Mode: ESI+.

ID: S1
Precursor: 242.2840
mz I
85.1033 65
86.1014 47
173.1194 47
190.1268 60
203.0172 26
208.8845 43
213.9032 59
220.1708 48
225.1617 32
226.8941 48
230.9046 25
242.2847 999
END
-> Ion formula probably C16H36N+. tR 4.8 min.

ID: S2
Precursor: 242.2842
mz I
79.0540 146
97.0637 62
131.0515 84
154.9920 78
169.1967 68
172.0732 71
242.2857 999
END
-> Ion formula C16H36N+; adduct and structure open. tR 4.2 min.

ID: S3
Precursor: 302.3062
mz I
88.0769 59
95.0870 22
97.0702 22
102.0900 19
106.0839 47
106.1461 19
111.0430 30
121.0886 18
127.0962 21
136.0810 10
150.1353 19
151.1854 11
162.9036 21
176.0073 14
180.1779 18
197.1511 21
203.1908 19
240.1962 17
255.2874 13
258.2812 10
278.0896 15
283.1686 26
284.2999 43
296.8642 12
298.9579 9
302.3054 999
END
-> Ion formula probably C18H40NO2+. tR 4.6 min.

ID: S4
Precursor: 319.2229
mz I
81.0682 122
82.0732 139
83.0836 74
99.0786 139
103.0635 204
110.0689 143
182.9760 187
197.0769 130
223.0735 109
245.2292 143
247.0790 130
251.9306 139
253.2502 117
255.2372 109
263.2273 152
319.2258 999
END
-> Ion formula C18H32NaO3+; adduct and structure open. Another ion of the same compound would help confirm this. tR 4.0 min.

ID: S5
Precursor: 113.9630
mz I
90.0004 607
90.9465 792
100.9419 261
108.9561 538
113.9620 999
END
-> Likely inorganic or metal-containing ion. tR 4.6 min.

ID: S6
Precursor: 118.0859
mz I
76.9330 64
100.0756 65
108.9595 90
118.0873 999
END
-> Ion formula probably C5H12NO2+. tR 4.7 min.

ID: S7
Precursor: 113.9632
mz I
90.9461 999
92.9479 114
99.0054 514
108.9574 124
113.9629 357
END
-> Likely inorganic or metal-containing ion. tR 4.1 min.

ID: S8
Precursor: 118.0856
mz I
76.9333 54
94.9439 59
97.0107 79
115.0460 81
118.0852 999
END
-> Ion formula probably C5H12NO2+. A better scan would help confirm this. tR 4.3 min.

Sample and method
Instrument: maXis
Method: RP C18 LC-MS/MS positive, maXis qTOF
Run type: blank
Dataset: AMG 500 antibiotics 09222016
Keywords: Fecal, American Gut, antibiotic
